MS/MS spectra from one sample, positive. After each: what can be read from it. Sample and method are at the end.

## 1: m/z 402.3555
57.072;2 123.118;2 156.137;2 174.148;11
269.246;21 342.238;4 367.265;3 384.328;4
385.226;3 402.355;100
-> Candidate ion formulas, none certain: C23H48NO4+, score 0.61. Assuming C23H48NO4+: main product ions: 269.246 C17H33O2+, 174.148 C9H20NO2+, 156.137 C9H18NO+, 123.118 C9H15+. It comes off at 3.4 min.

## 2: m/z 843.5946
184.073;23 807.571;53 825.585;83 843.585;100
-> Tentative composition C46H79N6O8+. It comes off at 3.9 min.
Structure candidates for C46H78N6O8 [M+H]+, most likely first: CCCCCCCCCCCCCCCC(=O)NC(C(=O)NC(C(=O)CC(Cc1ccccc1)C(=O)NC(CCCN=C(N)N)C(=O)CC(CO)C(C)=O)C(C)C)C(C)O (46%); none of these (54%)
Peak assignments: 825.585: C46H77N6O7+ loss of H2O; 807.571: C46H75N6O6+ loss of 2 H2O; 184.073: C7H10N3O3+

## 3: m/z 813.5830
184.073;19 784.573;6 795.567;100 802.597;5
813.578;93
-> Tentative composition C45H83NO9P+. The selected precursor is its M+1 isotope peak. It comes off at 5.1 min.

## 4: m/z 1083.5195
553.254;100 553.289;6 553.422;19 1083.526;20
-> Tentative composition C66H76NaO12+. This ion alone may not settle the call. Much of the strong signal is not assigned to this ion. It comes off at 3.1 min.

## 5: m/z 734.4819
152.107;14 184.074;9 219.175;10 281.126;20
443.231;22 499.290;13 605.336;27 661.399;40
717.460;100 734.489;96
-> Candidate ion formulas, none certain: C41H68NO10+, score 0.16. Precursor loses NH3 to 717.460. It comes off at 3.5 min.

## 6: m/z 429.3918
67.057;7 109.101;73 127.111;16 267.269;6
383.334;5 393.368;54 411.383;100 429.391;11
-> Precursor loses H2O to 411.383. By mass alone: 109.101 C8H13+. It comes off at 4.6 min.

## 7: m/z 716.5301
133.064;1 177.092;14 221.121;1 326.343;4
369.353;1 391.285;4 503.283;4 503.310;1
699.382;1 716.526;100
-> Candidate ion formulas, none certain: C39H74NO10+, score 0.19. It comes off at 4.1 min.

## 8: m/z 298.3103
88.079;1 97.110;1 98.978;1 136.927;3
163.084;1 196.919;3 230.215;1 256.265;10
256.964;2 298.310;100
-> Likely formula C19H39NO ([M+H]+, ion C19H40NO+). It comes off at 3.4 min.

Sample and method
Organism: Rattus norvegicus
Feeding state: Fed
Method: reversed phase LC-QTOF
Time: 52 weeks of diet
Material: plasma
Genotype: high capacity runner
Treatment: caloric restriction 40%
Project: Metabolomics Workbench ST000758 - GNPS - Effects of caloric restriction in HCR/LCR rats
Keywords: Metabolomics Workbench, ST000758, MS analysis
